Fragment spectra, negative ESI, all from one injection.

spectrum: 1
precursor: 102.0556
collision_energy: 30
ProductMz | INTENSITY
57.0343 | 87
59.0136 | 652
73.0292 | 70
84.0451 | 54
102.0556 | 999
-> Peaks explained: 59.0136 C2H3O2-, 57.0343 C3H5O-. [M-H]- of C4H9NO2; best candidate, uncertain: gamma-Aminobutyric acid, NCCCC(=O)O. Retention 55 s.
Candidates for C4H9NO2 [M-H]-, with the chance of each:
gamma-Aminobutyric acid, NCCCC(=O)O 0.58
something else 0.42

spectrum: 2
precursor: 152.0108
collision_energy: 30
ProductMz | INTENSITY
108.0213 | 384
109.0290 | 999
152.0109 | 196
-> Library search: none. No formula scored well. Losses from the precursor: CO2 to 108.0213. Retention 55 s.

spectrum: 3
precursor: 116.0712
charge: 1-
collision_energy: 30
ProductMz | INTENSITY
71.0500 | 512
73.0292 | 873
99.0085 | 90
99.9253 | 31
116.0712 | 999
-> The ion is C5H10NO2-. A better scan would help confirm this. Retention 56 s.

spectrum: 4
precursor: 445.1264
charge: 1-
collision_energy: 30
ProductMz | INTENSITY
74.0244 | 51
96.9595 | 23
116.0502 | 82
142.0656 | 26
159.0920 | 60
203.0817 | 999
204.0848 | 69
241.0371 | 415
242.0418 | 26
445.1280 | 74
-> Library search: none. Formula candidates: C18H25N2O9S-, score 0.89. If right, neutral C18H26N2O9S, [M-H]-. Assuming C18H25N2O9S-: fragments: 203.0817 C11H11N2O2-, 159.0920 C10H11N2-, 116.0502 C8H6N-, 74.0244 C2H4NO2-. Retention 56 s.

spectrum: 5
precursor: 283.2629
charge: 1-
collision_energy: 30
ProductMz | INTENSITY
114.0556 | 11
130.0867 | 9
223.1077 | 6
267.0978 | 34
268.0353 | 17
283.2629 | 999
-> Ion formula probably C18H35O2-. Retention 57 s.

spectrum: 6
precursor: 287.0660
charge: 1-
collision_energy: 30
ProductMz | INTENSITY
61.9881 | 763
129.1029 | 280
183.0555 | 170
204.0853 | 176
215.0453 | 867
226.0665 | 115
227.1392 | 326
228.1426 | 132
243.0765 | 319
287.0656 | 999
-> Assigned ions: 243.0765 C13H11N2O3-, 215.0453 C11H7N2O3-, 183.0555 C11H7N2O-. Ion formula probably C14H11N2O5-. Retention 57 s.

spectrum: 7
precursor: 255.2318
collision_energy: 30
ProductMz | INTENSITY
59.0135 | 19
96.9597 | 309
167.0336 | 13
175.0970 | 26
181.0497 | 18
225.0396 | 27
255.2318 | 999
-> The ion is C16H31O2-. Retention 57 s.

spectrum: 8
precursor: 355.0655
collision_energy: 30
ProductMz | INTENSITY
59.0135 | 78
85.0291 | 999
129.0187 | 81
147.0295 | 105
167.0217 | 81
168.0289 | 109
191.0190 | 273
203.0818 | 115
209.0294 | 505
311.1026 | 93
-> Fragments: 209.0294 C6H9O8-, 85.0291 C4H5O2-. [M-H]- of C15H16O10; best candidate, uncertain: Coumaroyl + C6H9O8, O=C(C=Cc1ccc(O)cc1)OC(C(=O)O)C(O)C(O)C(O)C(=O)O. Class: Organooxygen compounds. Retention 57 s.
Candidates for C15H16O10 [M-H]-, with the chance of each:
Coumaroyl + C6H9O8, O=C(C=Cc1ccc(O)cc1)OC(C(=O)O)C(O)C(O)C(O)C(=O)O 0.67
something else 0.33

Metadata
Sample origin: Medicago sativa (alfalfa silage)
Mass spectrometer: Thermo Orbitrap Exploris 120
This injection: treatment: Lactiplantibacillus plantarum BX62 inoculation; material: alfalfa silage; method: negative mode; factor: BX62 inoculation; chromatography: Reversed phase; Phenomenex Kinetex HILIC (50 x 2.1 mm, 2.6 μm)
Dataset: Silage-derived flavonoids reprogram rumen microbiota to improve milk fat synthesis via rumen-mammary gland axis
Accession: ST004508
